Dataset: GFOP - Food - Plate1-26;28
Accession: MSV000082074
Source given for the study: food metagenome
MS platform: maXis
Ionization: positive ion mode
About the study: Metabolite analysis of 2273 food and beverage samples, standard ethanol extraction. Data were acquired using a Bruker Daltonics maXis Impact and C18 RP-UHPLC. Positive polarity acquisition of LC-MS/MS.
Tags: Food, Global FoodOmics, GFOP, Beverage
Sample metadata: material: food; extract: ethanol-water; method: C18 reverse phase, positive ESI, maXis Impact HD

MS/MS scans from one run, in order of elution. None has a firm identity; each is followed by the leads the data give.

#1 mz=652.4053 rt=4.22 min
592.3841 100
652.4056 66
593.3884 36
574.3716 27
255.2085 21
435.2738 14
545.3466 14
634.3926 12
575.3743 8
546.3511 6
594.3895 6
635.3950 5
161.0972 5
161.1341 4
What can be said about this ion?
Likely formula C35H57NO10 ([M+H]+, ion C35H58NO10+).
Chance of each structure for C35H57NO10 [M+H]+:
21% CC(=O)OC1CC(CO)CNC12OC1CC3C4CCC5CC(OC6OC(CO)C(O)C(O)C6O)CCC5(C)C4CCC3(C)C1C2C (in silico)
79% none of these
Peaks:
m/z 255.2085 C19H27+
m/z 435.2738 C25H39O6+
m/z 545.3466 C32H49O7+
m/z 574.3716 C33H52NO7+ loss of C2H6O3
m/z 592.3841 C33H54NO8+ loss of C2H4O2
m/z 634.3926 C35H56NO9+ loss of H2O
m/z 652.4056 C35H58NO10+ (precursor)

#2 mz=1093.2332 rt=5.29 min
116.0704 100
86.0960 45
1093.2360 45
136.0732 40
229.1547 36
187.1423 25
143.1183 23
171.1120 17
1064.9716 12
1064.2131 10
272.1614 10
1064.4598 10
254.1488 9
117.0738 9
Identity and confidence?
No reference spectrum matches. No confident formula. Low-mass fragments fit 143.1183 C7H15N2O+, 116.0704 C5H10NO2+, 86.0960 C5H12N+. Possible markers: 86.0960 (leucine or isoleucine immonium).

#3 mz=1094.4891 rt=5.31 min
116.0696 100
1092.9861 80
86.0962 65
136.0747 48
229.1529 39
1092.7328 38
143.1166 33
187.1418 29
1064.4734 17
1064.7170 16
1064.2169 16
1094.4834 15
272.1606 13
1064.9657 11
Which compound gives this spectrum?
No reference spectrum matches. No confident formula. Neutral losses: CH2O to 1064.4734. Low-mass fragments fit 116.0696 C5H10NO2+, 86.0962 C5H12N+. Possible markers: 86.0962 (leucine or isoleucine immonium).

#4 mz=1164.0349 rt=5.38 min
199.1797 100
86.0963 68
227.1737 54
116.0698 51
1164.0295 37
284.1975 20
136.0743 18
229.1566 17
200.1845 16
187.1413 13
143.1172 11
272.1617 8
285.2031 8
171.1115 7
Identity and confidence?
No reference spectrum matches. No confident formula. Low-mass fragments fit 116.0698 C5H10NO2+, 86.0963 C5H12N+. Possible markers: 86.0963 (leucine or isoleucine immonium).

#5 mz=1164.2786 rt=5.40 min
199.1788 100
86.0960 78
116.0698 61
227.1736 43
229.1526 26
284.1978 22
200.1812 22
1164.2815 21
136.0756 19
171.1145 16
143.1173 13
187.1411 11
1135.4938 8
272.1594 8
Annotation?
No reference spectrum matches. No confident formula. Low-mass fragments fit 116.0698 C5H10NO2+, 86.0960 C5H12N+. Possible markers: 86.0960 (leucine or isoleucine immonium).

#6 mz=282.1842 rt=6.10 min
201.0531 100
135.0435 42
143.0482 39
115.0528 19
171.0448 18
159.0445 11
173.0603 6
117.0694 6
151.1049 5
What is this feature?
Composition C19H24NO+; not identified further. This scan alone may not settle the call. Much of the strong signal is not assigned to this ion.

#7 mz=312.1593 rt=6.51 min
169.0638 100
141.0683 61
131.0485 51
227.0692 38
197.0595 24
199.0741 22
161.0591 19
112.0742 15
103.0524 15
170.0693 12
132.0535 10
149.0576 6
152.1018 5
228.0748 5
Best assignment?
[M+H]+ of C19H21NO3, probably Piperettine, O=C(C=CC=CC=Cc1ccc2c(c1)OCO2)N1CCCCC1. Likely class: Benzodioxoles.
Chance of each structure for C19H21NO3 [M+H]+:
70% Piperettine, O=C(C=CC=CC=Cc1ccc2c(c1)OCO2)N1CCCCC1
30% none of these
Peaks:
m/z 103.0524 C8H7+
m/z 112.0742 C6H10NO+ (*C(=O)N1CCCCC1)
m/z 131.0485 C9H7O+
m/z 141.0683 C11H9+
m/z 149.0576 C9H9O2+ (*C=Cc1ccc2c(c1)OCO2)
m/z 161.0591 C10H9O2+
m/z 169.0638 C12H9O+
m/z 197.0595 C13H9O2+
m/z 199.0741 C13H11O2+ (*C=CC=CC=Cc1ccc2c(c1)OCO2)
m/z 227.0692 C14H11O3+ (*C(=O)C=CC=CC=Cc1ccc2c(c1)OCO2)

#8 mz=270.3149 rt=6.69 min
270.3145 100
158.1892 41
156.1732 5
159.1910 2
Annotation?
[M]+ of C18H40N, probably Dimethyldioctylammonium, CCCCCCCC[N+](C)(C)CCCCCCCC. Likely class: Organonitrogen compounds.
Chance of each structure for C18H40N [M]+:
83% Dimethyldioctylammonium, CCCCCCCC[N+](C)(C)CCCCCCCC
17% none of these
Peaks:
m/z 156.1732 C10H22N+
m/z 158.1892 C10H24N+
m/z 270.3145 C18H40N+ (precursor)
